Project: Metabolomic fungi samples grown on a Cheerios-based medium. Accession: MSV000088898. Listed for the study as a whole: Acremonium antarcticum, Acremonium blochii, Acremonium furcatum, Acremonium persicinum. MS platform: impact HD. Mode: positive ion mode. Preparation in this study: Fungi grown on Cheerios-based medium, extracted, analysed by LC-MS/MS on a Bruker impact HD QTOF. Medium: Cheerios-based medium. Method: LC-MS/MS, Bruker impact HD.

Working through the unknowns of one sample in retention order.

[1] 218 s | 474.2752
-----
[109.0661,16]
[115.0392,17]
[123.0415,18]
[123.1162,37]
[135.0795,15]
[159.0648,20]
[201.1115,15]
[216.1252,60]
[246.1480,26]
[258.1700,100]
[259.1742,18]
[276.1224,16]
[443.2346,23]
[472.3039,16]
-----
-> Small ions: 159.0648 C7H11O4+, 123.1162 C9H15+, 115.0392 C5H7O3+.

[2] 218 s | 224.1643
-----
[65.0388,5] "C5H5+"
[67.0539,9] "C5H7+"
[79.0549,64] "C6H7+"
[80.0575,4]
[81.0699,100] "C6H9+"
[95.0487,45] "C6H7O+"
[109.0650,82] "C7H9O+"
[123.0798,6]
[126.0914,37] "C7H12NO+ (C6H10O lost)"
[163.1101,4]
-----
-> Likely formula C13H21NO2 ([M+H]+, ion C13H22NO2+).

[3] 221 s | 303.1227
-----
[107.0856,13] "C8H11+"
[109.0635,15]
[113.0606,9]
[119.0866,9]
[123.0805,32]
[135.1167,8] "C10H15+"
[137.0958,10] "C9H13O+"
[141.0873,11]
[149.0589,100] "C9H9O2+"
[150.0630,9]
[166.0234,9]
[169.0851,17] "C9H13O3+"
[180.1139,9]
[181.0490,74] "C9H9O4+"
-----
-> Likely formula C17H18O5 ([M+H]+, ion C17H19O5+).

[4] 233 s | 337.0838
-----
[91.0536,6] "C7H7+"
[122.0353,3]
[149.0592,100] "C9H9O2+"
[150.0624,10]
[165.0545,84] "C9H9O3+"
[166.0570,6]
[181.0492,12] "C9H9O4+"
[185.9714,3]
[199.9867,7]
[200.9951,66] "C8H6ClO4+"
[202.9936,3]
[215.0109,33] "C9H8ClO4+"
[216.0139,3]
[217.0078,12]
-----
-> Likely formula C17H17ClO5 ([M+H]+, ion C17H18ClO5+).

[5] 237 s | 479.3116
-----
[81.0692,14] "C6H9+"
[99.0437,3]
[109.0641,100] "C7H9O+"
[110.0680,6]
[115.0750,3]
[123.0402,4]
[233.0828,4]
[237.1074,6] "C8H17N2O6+"
[239.1264,6] "C13H19O4+"
[240.1585,22] "C13H22NO3+"
[241.1580,3]
-----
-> Ion formula probably C26H43N2O6+.

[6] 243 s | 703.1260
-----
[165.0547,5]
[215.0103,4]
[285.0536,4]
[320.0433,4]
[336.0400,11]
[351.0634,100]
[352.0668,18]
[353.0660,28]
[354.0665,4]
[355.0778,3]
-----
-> Formula candidates: C22H33N4O18P2+ (98% of fragment height). If right, neutral C22H32N4O18P2, [M+H]+. Under C22H33N4O18P2+: fragment formulas: 215.0103 C8H8O5P+, 165.0547 C9H9O3+.

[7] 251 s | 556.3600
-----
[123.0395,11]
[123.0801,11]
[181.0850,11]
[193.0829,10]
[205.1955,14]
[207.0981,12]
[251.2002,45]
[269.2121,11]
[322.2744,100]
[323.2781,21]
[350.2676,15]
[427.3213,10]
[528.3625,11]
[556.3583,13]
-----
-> No confident match or formula.

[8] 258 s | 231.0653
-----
[115.0538,48] "C9H7+"
[117.0689,42] "C9H9+"
[127.0534,32] "C10H7+"
[128.0606,17]
[145.0639,64] "C10H9O+ (C3H2O3 lost)"
[147.0439,12] "C9H7O2+ (C4H4O2 lost)"
[155.0512,100]
[156.0547,13]
[160.0525,12] "C10H8O2+•"
[171.0436,22] "C11H7O2+ (C2H4O2 lost)"
[173.0598,65] "C11H9O2+ (C2H2O2 lost)"
[183.0436,24] "C12H7O2+ (CH4O2 lost)"
[201.0542,23] "C12H9O3+ (CH2O lost)"
[231.0648,51] "C13H11O4+ (precursor)"
-----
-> Likely formula C13H10O4 ([M+H]+, ion C13H11O4+).
